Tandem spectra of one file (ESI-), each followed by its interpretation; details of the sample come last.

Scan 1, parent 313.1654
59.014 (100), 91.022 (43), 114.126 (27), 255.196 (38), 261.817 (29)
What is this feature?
Ion formula probably C16H25O6-. A better scan would help confirm this. The spectrum may be mixed. Retention time: 13.1 min. CE 30.

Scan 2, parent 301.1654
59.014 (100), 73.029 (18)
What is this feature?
Ion formula probably C15H25O6-. The spectrum may be mixed. Retention time: 13.1 min. CE 30.
Peaks: 59.014: C2H3O2-; 73.029: C3H5O2-

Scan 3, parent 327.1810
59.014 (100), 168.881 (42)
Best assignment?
Ion formula C17H27O6-; adduct and structure open. A better scan would help confirm this. The spectrum may be mixed. Retention time: 13.1 min. CE 30.
Peaks: 59.014: C2H3O2-

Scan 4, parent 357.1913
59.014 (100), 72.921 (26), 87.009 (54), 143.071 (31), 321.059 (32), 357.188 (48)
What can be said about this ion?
Ion formula probably C18H29O7-. The spectrum may be mixed. Retention time: 13.1 min. CE 30.
Peaks: 59.014: C2H3O2-; 87.009: C3H3O3-; 143.071: C7H11O3-; 357.188: C18H29O7- (precursor)

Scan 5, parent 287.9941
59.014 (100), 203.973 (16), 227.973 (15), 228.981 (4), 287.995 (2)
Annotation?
Candidate ion formulas, none certain: C8H8N3O5P2- (score 0.70, explains 100%). If right, neutral C8H9N3O5P2, [M-H]-. Under C8H8N3O5P2-: peaks explained: 227.973 C6H4N3O3P2-, 203.973 C4H4N3O3P2-, 59.014 C2H3O2-. Mass differences fit C2H4O2 to 227.973. Retention time: 13.1 min. CE 30.

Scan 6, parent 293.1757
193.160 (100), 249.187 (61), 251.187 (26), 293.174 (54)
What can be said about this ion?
Ion C17H25O4-, likely [M-H]- of C17H26O4; structure open. Retention time: 13.1 min. CE 30.
Peaks: 193.160: C13H21O-; 293.174: C17H25O4- (precursor)

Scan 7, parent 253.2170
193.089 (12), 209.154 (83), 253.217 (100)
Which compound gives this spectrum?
Ion formula C16H29O2-; adduct and structure open. A better scan would help confirm this. The spectrum may be mixed. Retention time: 13.1 min. CE 30.
Peaks: 209.154: C13H21O2-; 253.217: C16H29O2- (precursor)

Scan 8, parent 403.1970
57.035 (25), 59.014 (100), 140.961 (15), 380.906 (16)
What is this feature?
Ion formula C19H31O9-; adduct and structure open. A better scan would help confirm this. The spectrum may be mixed. Retention time: 13.1 min. CE 30.
Peaks: 57.035: C3H5O-; 59.014: C2H3O2-

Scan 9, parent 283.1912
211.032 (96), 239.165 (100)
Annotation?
Ion formula C16H27O4-; adduct and structure open. A better scan would help confirm this. The spectrum may be mixed. Retention time: 13.1 min. CE 30.
Peaks: 239.165: C14H23O3-

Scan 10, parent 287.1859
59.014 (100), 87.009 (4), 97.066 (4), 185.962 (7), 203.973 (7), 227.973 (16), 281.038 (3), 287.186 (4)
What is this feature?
Ion formula probably C15H27O5-. This ion alone may not settle the call. The spectrum may be mixed. Retention time: 13.1 min. CE 30.
Peaks: 59.014: C2H3O2-; 87.009: C3H3O3-; 287.186: C15H27O5- (precursor)

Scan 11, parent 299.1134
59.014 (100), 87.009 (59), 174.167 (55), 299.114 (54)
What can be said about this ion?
Ion formula probably C14H19O7-. The spectrum may be mixed. Retention time: 13.1 min. CE 30.
Peaks: 59.014: C2H3O2-; 87.009: C3H3O3-; 299.114: C14H19O7- (precursor)

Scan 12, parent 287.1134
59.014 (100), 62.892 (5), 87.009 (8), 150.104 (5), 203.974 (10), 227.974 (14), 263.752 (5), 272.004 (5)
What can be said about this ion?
Ion formula probably C13H19O7-. The spectrum may be mixed. Retention time: 13.1 min. CE 30.
Peaks: 59.014: C2H3O2-; 87.009: C3H3O3-

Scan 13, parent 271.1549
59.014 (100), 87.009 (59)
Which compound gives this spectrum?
Ion formula probably C14H23O5-. The spectrum may be mixed. Retention time: 13.1 min. CE 30.
Peaks: 59.014: C2H3O2-; 87.009: C3H3O3-

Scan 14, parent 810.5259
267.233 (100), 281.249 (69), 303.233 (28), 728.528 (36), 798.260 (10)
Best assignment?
Ion formula probably C42H78NNaO10P-. This ion alone may not settle the call. Retention time: 13.1 min. CE 30.
Peaks: 267.233: C17H31O2-; 281.249: C18H33O2-; 303.233: C20H31O2-

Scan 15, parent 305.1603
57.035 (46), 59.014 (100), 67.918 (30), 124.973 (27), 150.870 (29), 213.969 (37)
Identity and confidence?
Ion formula C14H25O7-; adduct and structure open. A better scan would help confirm this. Retention time: 13.1 min. CE 30.
Peaks: 57.035: C3H5O-; 59.014: C2H3O2-; 124.973: CHO7-

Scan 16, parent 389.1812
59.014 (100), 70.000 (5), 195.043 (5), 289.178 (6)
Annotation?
Ion formula probably C18H29O9-. The spectrum may be mixed. Retention time: 13.1 min. CE 30.
Peaks: 59.014: C2H3O2-

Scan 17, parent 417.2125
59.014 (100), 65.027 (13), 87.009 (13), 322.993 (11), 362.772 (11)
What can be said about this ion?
Ion formula probably C20H33O9-. Retention time: 13.1 min. CE 30.
Peaks: 59.014: C2H3O2-; 87.009: C3H3O3-

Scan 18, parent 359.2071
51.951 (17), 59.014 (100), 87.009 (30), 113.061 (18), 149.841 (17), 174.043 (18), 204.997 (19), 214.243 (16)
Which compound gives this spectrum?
Ion formula C18H31O7-; adduct and structure open. A better scan would help confirm this. The spectrum may be mixed. Retention time: 13.1 min. CE 30.
Peaks: 59.014: C2H3O2-; 87.009: C3H3O3-; 113.061: C6H9O2-

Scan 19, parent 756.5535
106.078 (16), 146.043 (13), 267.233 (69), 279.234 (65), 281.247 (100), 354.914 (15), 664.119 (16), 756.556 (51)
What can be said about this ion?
Ion formula C42H79NO8P-; adduct and structure open. Class: Glycerophospholipids. Retention time: 13.1 min. CE 30.
Peaks: 267.233: C17H31O2-; 756.556: C42H79NO8P- (precursor)

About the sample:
MS platform: Thermo Orbitrap ID-X Tribrid
Run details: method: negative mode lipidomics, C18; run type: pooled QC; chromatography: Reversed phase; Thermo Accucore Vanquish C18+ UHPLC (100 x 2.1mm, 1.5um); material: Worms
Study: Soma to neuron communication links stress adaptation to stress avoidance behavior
